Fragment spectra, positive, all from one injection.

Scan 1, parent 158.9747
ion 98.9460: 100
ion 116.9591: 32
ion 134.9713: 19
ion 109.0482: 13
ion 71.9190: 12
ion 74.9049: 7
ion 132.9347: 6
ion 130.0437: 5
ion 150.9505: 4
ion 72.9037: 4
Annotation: Likely inorganic or metal-containing ion. Confidence 0.80. Eluted at 9.8 min.

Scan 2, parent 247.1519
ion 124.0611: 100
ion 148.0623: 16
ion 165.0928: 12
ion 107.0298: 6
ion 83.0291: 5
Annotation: No confident formula. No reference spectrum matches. Eluted at 7.5 min.

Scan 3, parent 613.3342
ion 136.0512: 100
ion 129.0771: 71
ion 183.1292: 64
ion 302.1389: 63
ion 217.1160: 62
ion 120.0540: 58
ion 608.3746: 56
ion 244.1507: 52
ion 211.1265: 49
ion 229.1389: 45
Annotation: No confident formula. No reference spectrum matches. Eluted at 3.3 min.

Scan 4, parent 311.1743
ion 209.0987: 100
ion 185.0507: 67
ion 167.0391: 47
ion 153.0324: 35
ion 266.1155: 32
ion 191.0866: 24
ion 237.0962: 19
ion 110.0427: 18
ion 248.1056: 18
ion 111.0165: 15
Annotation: Neutral losses: C2H7N to 266.1155. No confident formula. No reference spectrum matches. Eluted at 4.3 min.

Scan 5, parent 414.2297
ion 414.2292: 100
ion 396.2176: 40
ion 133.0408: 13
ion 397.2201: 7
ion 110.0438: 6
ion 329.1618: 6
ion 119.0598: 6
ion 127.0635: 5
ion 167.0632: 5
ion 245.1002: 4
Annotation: Neutral losses: H2O to 396.2176. Fragments with one fitting formula: 119.0598 C7H7N2+. No confident formula. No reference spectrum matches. Eluted at 4.8 min.

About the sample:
Species: Paenibacillus
Acquired on: impact HD
Time: 48 h
Medium: Nutrient Broth
Material: bacterial culture extract
Data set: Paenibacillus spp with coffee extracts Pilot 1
